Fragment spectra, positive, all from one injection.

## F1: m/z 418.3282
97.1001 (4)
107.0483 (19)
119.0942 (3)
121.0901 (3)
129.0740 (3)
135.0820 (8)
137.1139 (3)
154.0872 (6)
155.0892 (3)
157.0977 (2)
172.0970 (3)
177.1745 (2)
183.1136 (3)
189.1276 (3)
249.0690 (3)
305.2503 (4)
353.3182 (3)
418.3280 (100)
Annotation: Fragments with one fitting formula: 157.0977 C7H13N2O2+, 154.0872 C8H12NO2+. Formula: undetermined. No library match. Retention 7.8 min.

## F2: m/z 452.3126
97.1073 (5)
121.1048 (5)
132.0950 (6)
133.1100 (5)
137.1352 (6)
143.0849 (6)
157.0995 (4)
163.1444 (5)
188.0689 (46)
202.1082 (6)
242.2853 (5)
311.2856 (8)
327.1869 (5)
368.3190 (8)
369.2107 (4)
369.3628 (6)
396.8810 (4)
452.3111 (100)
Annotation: Fragments with one fitting formula: 163.1444 C7H19N2O2+, 143.0849 C11H11+. Formula: undetermined. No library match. Retention 7.7 min.

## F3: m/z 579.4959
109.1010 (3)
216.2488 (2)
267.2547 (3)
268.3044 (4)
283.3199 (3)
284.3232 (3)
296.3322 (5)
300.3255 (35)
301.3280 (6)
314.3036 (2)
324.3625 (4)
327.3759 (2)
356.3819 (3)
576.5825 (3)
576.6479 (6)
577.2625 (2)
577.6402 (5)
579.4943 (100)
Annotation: Fragments with one fitting formula: 109.1010 C8H13+. Formula: undetermined. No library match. Retention 10.6 min.

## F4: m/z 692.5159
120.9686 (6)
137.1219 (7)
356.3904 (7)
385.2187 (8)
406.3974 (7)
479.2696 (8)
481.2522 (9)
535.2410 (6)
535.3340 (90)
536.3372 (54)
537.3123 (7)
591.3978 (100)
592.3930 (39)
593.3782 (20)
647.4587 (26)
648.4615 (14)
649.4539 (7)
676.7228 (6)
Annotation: Mass differences fit C2H7N to 647.4587. Candidate ion formulas, none certain: C37H76NO6P2+ (score 0.09, explains 60%). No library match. Retention 10.1 min.

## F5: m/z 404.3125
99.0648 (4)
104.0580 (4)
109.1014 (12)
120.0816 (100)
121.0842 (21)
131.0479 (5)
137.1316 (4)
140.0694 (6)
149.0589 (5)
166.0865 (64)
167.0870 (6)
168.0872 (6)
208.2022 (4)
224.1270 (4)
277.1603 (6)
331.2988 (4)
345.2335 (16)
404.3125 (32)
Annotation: A weak lead: FA 18:1 amide of norvaline, C23H43NO3, [M+Na]+. Another ion of the same compound would help confirm this. Retention 7.6 min.

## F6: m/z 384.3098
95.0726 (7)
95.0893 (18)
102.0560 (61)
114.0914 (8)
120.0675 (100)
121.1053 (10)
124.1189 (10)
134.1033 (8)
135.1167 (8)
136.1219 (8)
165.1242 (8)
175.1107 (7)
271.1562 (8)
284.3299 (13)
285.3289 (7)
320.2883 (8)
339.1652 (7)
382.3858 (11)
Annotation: Peaks explained: 135.1167 C10H15+, 114.0914 C6H12NO+, 102.0560 C4H8NO2+. The ion is C22H42NO4+. Some main peaks are unassigned, so the spectrum may be mixed. Retention 7.0 min.

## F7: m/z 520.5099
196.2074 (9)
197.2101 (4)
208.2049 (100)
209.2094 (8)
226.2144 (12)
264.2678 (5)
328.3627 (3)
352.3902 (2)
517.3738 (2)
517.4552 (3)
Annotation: Best ion formula, uncertain: C34H66NO2+. A better scan would help confirm this. Retention 9.9 min.

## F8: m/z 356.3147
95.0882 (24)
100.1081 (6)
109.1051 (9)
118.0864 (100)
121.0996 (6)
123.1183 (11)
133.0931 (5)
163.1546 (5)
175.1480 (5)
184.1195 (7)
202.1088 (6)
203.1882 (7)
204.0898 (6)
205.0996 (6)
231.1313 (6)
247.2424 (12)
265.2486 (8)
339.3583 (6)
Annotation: [M+H]+ of C21H41NO3; probably N-Palmitoyl valine, CCCCCCCCCCCCCCCC(=O)NC(C(=O)O)C(C)C or a near isomer. Class: Carboxylic acids and derivatives. Retention 7.5 min.

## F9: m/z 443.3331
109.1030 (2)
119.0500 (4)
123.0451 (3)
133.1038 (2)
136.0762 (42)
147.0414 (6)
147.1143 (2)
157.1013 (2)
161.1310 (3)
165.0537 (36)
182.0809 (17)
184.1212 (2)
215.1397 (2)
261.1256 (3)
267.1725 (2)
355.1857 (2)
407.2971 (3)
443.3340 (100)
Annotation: Fragments with one fitting formula: 157.1013 C12H13+, 136.0762 C8H10NO+, 123.0451 C7H7O2+. Often a marker: 136.0762 (tyrosine immonium); isomers are possible. Formula: undetermined. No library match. Retention 7.1 min.

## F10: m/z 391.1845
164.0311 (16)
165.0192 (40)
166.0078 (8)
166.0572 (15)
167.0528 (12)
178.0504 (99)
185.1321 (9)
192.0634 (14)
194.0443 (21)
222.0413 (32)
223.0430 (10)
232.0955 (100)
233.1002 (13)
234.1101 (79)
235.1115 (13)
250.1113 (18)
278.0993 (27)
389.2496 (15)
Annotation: Best ion formula, uncertain: C20H27N2O6+. Retention 4.0 min.

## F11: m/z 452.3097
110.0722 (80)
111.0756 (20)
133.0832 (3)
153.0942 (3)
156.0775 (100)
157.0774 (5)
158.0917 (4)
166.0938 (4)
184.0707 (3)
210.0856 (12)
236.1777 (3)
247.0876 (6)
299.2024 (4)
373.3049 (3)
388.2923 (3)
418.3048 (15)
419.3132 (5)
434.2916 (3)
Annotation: Fragment formulas: 156.0775 C6H10N3O2+, 110.0722 C5H8N3+. Best ion formula, uncertain: C24H42N3O5+. Class: Carboxylic acids and derivatives. Retention 5.1 min.
Structure candidates for C24H41N3O5 [M+H]+, most likely first: O=C(O)CCCCCCCCCCCCCCCCC(=O)NC(Cc1cnc[nH]1)C(=O)O (in silico) (0.11); not listed (0.89)

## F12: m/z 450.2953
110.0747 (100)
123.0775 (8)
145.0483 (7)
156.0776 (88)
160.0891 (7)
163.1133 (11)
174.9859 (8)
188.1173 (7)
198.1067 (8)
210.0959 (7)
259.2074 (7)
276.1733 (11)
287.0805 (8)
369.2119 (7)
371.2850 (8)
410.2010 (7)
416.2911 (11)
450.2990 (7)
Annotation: Fragment formulas: 259.2074 C18H27O+, 156.0776 C6H10N3O2+, 123.0775 C3H11N2O3+. Likely formula C24H39N3O5 ([M+H]+, ion C24H40N3O5+). Retention 4.9 min.

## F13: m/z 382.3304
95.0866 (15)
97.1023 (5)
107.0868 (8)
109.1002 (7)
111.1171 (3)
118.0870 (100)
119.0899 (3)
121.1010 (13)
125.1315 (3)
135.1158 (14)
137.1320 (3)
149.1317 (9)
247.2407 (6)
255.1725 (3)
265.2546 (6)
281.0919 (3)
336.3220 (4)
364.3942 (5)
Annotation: Candidate ion formulas, none certain: C23H44NO3+ (score 0.90, explains 46%). Top candidate: [M+H]+ of C23H43NO3. If C23H44NO3+: peaks explained: 265.2546 C18H33O+, 121.1010 C9H13+, 118.0870 C5H12NO2+, 97.1023 C7H13+, 95.0866 C7H11+. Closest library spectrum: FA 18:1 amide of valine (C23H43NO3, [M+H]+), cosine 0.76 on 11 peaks; too weak to name it. Retention 7.6 min.

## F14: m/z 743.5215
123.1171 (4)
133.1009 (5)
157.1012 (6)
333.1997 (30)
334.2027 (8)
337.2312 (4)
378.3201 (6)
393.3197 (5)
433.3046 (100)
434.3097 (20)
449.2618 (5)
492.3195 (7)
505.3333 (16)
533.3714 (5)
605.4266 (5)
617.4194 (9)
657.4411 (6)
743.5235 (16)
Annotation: Fragments with one fitting formula: 157.1012 C12H13+, 133.1009 C10H13+. Formula: undetermined. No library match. Retention 10.6 min.

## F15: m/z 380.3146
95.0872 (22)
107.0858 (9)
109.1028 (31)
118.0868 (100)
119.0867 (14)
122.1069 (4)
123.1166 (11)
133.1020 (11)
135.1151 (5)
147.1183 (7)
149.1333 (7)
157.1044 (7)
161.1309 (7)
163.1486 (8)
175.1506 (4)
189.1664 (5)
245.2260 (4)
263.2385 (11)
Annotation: A weak lead: FA 18:2 amide of norvaline, C23H41NO3, [M+H]+. Retention 7.2 min.

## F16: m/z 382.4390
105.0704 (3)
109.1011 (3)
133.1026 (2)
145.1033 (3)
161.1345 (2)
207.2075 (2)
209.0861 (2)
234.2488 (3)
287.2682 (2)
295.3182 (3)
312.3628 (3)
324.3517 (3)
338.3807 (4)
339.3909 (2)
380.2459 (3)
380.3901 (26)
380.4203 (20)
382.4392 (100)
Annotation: Best ion formula, uncertain: C26H56N+. A better scan would help confirm this. Retention 9.8 min.

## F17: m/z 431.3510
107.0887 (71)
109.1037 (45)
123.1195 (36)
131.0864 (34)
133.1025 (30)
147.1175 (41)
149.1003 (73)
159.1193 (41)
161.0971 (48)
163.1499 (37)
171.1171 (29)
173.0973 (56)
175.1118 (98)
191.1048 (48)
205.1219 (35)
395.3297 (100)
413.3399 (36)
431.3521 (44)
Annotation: Mass differences fit 2 H2O to 395.3297. Fragments with one fitting formula: 171.1171 C13H15+, 147.1175 C11H15+, 131.0864 C10H11+. Formula: undetermined. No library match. Retention 8.3 min.

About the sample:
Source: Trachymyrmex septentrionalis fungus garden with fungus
Mass spectrometer: maXis
Study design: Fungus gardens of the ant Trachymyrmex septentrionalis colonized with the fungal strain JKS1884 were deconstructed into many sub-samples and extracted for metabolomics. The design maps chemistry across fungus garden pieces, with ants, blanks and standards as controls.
Sample metadata: strain: JKS1884; extract: dichloromethane-methanol 2:1; method: C18 reverse phase, ESI positive, maXis Q-TOF; material: fungus garden
Dataset: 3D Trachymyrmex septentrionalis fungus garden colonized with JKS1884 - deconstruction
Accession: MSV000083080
